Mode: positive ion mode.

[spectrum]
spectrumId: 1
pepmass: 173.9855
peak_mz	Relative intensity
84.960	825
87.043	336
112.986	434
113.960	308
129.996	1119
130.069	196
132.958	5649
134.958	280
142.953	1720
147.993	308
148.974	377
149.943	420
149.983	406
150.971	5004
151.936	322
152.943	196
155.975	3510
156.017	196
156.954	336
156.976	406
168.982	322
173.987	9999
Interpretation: Likely inorganic or metal-containing ion. Confidence 0.80. It comes off at 78 s.

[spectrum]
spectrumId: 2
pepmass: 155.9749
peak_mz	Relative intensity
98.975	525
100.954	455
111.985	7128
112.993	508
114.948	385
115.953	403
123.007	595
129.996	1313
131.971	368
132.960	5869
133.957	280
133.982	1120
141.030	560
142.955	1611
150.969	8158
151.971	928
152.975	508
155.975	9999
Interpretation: Likely inorganic or metal-containing ion. Confidence 0.80. It comes off at 81 s.

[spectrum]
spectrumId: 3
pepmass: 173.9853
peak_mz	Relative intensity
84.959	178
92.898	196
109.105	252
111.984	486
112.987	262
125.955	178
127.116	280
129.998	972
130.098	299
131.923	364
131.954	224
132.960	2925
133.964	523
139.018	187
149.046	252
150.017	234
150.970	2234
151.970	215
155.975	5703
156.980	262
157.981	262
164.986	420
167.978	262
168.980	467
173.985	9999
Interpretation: Likely inorganic or metal-containing ion. Confidence 0.80. It comes off at 80 s.

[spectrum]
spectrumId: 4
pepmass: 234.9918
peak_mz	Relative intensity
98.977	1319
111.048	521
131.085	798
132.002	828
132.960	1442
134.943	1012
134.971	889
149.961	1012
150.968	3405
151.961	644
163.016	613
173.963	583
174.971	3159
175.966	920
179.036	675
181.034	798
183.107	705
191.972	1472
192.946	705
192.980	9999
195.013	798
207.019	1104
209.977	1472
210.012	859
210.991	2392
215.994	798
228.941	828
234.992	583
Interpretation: Neutral losses: C2H2O to 192.980, C2H4O2 to 174.971. It comes off at 77 s.

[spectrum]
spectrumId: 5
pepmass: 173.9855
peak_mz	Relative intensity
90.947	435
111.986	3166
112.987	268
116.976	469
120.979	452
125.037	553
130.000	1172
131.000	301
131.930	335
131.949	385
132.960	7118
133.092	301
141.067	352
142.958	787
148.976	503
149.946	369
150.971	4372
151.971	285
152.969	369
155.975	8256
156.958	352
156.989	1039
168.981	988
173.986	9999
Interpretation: Likely inorganic or metal-containing ion. Confidence 0.80. It comes off at 62 s.

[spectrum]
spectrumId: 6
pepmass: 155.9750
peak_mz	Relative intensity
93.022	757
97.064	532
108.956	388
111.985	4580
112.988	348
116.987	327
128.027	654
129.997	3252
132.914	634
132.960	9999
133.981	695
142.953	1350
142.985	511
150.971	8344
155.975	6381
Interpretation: Likely inorganic or metal-containing ion. Confidence 0.80. It comes off at 80 s.

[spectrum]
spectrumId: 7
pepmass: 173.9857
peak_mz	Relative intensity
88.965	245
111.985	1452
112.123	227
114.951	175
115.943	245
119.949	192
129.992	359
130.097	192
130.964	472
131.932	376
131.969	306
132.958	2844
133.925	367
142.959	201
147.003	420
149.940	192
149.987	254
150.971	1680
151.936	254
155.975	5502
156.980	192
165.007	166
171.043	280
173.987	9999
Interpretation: Likely inorganic or metal-containing ion. Confidence 0.80. It comes off at 66 s.

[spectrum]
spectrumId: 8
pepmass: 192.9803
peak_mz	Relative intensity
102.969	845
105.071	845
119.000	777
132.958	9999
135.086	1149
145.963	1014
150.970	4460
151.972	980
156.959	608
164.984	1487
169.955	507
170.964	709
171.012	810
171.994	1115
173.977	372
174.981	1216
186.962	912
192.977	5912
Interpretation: Neutral losses: C2H2O to 150.970, C2H4O2 to 132.958. Candidate ion formulas, none certain: C5H5O6S+, score 0.10. It comes off at 71 s.

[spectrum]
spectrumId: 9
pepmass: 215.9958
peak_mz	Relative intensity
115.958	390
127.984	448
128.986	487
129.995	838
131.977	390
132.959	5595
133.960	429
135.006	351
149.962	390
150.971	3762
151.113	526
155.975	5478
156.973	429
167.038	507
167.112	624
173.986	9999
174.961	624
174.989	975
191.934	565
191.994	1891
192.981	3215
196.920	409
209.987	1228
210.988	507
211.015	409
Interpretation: Likely inorganic or metal-containing ion. Confidence 0.80. It comes off at 82 s.

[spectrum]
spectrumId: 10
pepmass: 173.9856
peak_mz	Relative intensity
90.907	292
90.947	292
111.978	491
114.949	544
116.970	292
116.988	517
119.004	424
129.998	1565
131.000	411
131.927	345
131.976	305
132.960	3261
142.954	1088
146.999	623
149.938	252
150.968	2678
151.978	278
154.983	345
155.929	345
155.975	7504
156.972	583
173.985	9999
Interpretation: Likely inorganic or metal-containing ion. Confidence 0.80. It comes off at 63 s.

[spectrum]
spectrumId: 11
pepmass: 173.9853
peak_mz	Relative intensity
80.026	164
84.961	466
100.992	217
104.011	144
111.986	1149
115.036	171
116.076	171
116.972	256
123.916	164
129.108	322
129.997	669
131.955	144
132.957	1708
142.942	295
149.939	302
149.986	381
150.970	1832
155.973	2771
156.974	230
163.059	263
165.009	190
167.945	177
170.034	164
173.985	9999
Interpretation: Likely inorganic or metal-containing ion. Confidence 0.80. It comes off at 78 s.

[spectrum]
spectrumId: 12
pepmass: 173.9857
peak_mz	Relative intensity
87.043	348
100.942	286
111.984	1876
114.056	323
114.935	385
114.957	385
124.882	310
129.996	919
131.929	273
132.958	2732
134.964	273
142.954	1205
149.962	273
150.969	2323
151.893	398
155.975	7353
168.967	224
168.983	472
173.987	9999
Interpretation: Likely inorganic or metal-containing ion. Confidence 0.80. It comes off at 70 s.

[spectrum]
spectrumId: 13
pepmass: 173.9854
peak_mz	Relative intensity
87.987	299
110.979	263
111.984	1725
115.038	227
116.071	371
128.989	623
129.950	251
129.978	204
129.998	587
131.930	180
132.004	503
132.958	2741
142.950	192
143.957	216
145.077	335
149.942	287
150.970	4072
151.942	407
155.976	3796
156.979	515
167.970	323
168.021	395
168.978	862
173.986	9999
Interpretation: Likely inorganic or metal-containing ion. Confidence 0.80. It comes off at 72 s.

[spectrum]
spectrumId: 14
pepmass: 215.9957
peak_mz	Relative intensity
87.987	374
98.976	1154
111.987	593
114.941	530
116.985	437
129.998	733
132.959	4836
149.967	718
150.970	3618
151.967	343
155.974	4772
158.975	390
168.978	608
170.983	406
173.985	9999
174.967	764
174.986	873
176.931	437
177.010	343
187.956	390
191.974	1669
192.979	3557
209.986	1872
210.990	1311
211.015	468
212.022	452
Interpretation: Likely inorganic or metal-containing ion. Confidence 0.80. It comes off at 83 s.

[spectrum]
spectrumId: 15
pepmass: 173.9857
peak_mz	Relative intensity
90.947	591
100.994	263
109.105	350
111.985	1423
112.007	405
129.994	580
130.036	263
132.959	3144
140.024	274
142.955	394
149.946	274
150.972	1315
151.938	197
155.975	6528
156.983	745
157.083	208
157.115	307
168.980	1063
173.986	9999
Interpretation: Likely inorganic or metal-containing ion. Confidence 0.80. It comes off at 64 s.

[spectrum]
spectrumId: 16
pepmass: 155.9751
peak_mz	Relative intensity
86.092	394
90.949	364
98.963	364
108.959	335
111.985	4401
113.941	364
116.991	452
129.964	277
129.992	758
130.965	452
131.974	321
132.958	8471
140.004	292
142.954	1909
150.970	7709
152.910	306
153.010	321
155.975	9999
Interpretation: Likely inorganic or metal-containing ion. Confidence 0.80. It comes off at 83 s.

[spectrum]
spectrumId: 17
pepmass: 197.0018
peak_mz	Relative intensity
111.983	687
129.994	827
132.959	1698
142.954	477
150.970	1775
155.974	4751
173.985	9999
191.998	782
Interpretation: Likely inorganic or metal-containing ion. Confidence 0.80. It comes off at 81 s.

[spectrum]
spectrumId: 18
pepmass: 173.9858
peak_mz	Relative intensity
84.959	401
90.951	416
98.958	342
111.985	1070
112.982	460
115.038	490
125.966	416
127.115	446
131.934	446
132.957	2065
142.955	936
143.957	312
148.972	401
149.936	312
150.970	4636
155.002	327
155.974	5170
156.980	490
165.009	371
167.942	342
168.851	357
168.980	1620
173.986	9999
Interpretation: Likely inorganic or metal-containing ion. Confidence 0.80. It comes off at 73 s.

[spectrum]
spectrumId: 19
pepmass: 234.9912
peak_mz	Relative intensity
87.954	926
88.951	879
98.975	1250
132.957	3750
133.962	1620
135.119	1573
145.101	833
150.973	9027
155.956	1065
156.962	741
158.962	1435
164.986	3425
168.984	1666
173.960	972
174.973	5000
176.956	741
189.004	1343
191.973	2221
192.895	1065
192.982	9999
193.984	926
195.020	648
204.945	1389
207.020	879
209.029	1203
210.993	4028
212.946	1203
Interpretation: Ion formula probably C9H9Cl2O3+. It comes off at 82 s.

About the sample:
Mass spectrometer: maXis
Run type: blank
Project: CalTech murine model autism study
Accession: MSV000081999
